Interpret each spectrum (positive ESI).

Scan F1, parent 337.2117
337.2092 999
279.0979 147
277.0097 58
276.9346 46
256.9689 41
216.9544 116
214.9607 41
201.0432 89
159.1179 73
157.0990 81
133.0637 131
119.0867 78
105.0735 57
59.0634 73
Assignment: Low-mass fragments fit 159.1179 C12H15+, 119.0867 C9H11+. Elutes at 1.1 min.

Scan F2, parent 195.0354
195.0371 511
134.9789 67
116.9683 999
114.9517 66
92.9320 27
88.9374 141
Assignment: Reads as inorganic or metal-containing ion. Estimated probability 0.80. Elutes at 1.1 min.

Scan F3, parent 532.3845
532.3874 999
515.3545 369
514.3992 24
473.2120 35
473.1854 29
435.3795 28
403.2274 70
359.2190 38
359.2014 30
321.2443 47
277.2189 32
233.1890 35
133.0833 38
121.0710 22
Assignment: [M+NH4]+ of C28H50O8; best candidate, uncertain: CC(C)(C)CC(C)(C)c1ccc(OCCOCCOCCOCCOCCOCCOCCO)cc1. A better scan would help confirm this. Estimated probability 0.61. Elutes at 1.2 min.
Fragment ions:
- 532.3874 C28H54NO8+ precursor
- 515.3545 C28H51O8+
- 233.1890 C16H25O+
Structure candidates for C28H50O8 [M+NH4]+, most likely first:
- CC(C)(C)CC(C)(C)c1ccc(OCCOCCOCCOCCOCCOCCOCCO)cc1 (0.61)
- CCCCCC(C)(C)c1ccc(OCCOCCOCCOCCOCCOCCOCCO)cc1 (0.04)
- CCCCCCCCc1ccc(OCCOCCOCCOCCOCCOCCOCCO)cc1 (0.03)
- not listed (0.32)

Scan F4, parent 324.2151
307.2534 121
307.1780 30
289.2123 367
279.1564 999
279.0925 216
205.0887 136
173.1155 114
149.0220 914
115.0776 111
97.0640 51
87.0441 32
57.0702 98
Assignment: Composition C18H30NO4+; not identified further. A better scan would help confirm this. Elutes at 1.2 min.

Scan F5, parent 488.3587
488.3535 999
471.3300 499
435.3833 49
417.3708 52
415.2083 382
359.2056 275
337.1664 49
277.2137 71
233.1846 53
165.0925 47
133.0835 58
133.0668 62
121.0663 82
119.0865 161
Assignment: [M+NH4]+ of C26H46O7; best candidate, uncertain: CC(C)(C)CC(C)(C)c1ccc(OCCOCCOCCOCCOCCOCCO)cc1. A better scan would help confirm this. Estimated probability 0.62. Elutes at 1.2 min.
Fragment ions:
- 488.3535 C26H50NO7+ precursor
- 471.3300 C26H47O7+
- 359.2056 C18H31O7+
- 119.0865 C9H11+
Structure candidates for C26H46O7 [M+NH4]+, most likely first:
- CC(C)(C)CC(C)(C)c1ccc(OCCOCCOCCOCCOCCOCCO)cc1 (0.62)
- not listed (0.38)

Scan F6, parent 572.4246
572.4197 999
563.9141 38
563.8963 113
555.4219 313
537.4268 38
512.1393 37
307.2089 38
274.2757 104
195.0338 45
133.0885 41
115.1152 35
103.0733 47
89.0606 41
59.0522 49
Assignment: Low-mass fragments fit 89.0606 C4H9O2+. Elutes at 1.2 min.

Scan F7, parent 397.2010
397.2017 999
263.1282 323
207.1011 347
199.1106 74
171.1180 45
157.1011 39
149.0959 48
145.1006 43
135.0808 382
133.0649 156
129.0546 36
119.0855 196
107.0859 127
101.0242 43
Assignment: Ion formula probably C24H29O5+. Estimated probability 0.58. Elutes at 1.2 min.
Fragment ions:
- 397.2017 C24H29O5+ precursor
- 263.1282 C15H19O4+
- 207.1011 C12H15O3+
- 199.1106 C14H15O+
- 171.1180 C13H15+
- 157.1011 C12H13+
- 149.0959 C10H13O+
- 145.1006 C11H13+
- 135.0808 C9H11O+
- 133.0649 C9H9O+
- 129.0546 C6H9O3+
- 119.0855 C9H11+
- 107.0859 C8H11+
- 101.0242 C4H5O3+
Structure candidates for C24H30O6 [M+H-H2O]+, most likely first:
- Dimethyldibenzylidene sorbitol, Cc1ccc(C2OC3COC(c4ccc(C)c(C)c4)OC3C(C(O)CO)O2)cc1C (0.10)
- Cc1cc(C)cc(C2OC3COC(c4cc(C)cc(C)c4)OC3C(C(O)CO)O2)c1 (0.03)
- not listed (0.87)

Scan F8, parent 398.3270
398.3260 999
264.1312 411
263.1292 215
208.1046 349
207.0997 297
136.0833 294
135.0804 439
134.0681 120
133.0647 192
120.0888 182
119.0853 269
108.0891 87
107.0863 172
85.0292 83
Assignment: Ion formula probably C23H44NO4+. Estimated probability 0.57. Elutes at 1.2 min.
Fragment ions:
- 398.3260 C23H44NO4+ precursor
- 207.0997 C12H15O3+
- 135.0804 C9H11O+
- 133.0647 C9H9O+
- 119.0853 C9H11+
- 107.0863 C8H11+
- 85.0292 C4H5O2+

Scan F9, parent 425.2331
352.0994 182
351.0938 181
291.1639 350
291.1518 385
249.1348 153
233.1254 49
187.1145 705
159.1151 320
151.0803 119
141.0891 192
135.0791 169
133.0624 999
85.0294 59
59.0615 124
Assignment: Low-mass fragments fit 85.0294 C4H5O2+, 59.0615 C2H7N2+. Elutes at 1.2 min.

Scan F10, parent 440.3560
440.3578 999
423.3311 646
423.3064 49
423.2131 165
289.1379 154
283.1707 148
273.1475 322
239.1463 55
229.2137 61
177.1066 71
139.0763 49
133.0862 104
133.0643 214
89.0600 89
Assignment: Likely formula C22H46O7 ([M+NH4]+, ion C22H50NO7+). Likely class: Organooxygen compounds. A better scan would help confirm this. Estimated probability 0.91. Elutes at 1.2 min.
Fragment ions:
- 440.3578 C22H50NO7+ precursor
- 423.3311 C22H47O7+
- 139.0763 C8H11O2+
- 133.0862 C6H13O3+
- 133.0643 C9H9O+
- 89.0600 C4H9O2+
Structure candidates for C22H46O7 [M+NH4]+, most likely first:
- CCCCCCCCCCOCCOCCOCCOCCOCCOCCO (0.48)
- CCCCCC(CCC)COCCOCCOCCOCCOCCOCCO (0.04)
- CCCCCCCC(C)COCCOCCOCCOCCOCCOCCO (0.03)
- CC(C)CCCCCCCOCCOCCOCCOCCOCCOCCO (0.03)
- not listed (0.42)

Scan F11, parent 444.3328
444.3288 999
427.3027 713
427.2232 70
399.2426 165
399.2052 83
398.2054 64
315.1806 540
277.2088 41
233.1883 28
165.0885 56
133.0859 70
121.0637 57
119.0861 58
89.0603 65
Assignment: Likely CC(C)(C)CC(C)(C)c1ccc(OCCOCCOCCOCCOCCO)cc1 (C24H42O6, [M+NH4]+). Likely class: Benzene and substituted derivatives. Estimated probability 0.74. Elutes at 1.2 min.
Fragment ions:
- 444.3288 C24H46NO6+ precursor
- 427.3027 C24H43O6+
- 315.1806 C16H27O6+
- 121.0637 C8H9O+
- 119.0861 C9H11+
Structure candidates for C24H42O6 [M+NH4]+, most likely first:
- CC(C)(C)CC(C)(C)c1ccc(OCCOCCOCCOCCOCCO)cc1 (0.74)
- not listed (0.26)

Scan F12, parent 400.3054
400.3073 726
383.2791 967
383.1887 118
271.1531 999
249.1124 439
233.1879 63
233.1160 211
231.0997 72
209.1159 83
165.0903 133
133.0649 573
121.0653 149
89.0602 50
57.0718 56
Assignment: [M+NH4]+ of C22H38O5; best candidate, uncertain: Triton X-45(n=4), CC(C)(C)CC(C)(C)c1ccc(OCCOCCOCCOCCO)cc1. Likely class: Benzene and substituted derivatives. Estimated probability 0.56. Elutes at 1.3 min.
Fragment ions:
- 400.3073 C22H42NO5+ precursor
- 383.2791 C22H39O5+
- 271.1531 C14H23O5+
- 209.1159 C12H17O3+
- 165.0903 C10H13O2+
- 133.0649 C9H9O+
- 121.0653 C8H9O+
Structure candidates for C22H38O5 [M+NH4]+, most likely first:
- Triton X-45(n=4), CC(C)(C)CC(C)(C)c1ccc(OCCOCCOCCOCCO)cc1 (0.56)
- CCCCCC(C)(C)c1ccc(OCCOCCOCCOCCO)cc1 (0.03)
- not listed (0.41)

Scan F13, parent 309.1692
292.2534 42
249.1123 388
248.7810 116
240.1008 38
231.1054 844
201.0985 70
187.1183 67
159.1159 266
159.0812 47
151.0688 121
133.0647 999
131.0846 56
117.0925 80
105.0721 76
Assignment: Likely formula C17H24O5 ([M+H]+, ion C17H25O5+). A better scan would help confirm this. Estimated probability 0.79. Elutes at 1.3 min.
Fragment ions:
- 249.1123 C14H17O4+
- 159.1159 C12H15+
- 159.0812 C11H11O+
- 133.0647 C9H9O+
- 131.0846 C10H11+

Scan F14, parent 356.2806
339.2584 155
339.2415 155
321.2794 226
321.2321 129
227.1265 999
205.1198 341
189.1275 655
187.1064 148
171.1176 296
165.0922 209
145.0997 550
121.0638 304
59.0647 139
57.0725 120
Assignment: Formula candidates: C20H38NO4+ (53% of fragment height). Elutes at 1.3 min.

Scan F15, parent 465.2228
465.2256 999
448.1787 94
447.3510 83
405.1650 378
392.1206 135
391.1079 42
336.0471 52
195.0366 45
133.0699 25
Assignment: Ion formula probably C26H34NaO6+. Another ion of the same compound would help confirm this. Elutes at 1.3 min.

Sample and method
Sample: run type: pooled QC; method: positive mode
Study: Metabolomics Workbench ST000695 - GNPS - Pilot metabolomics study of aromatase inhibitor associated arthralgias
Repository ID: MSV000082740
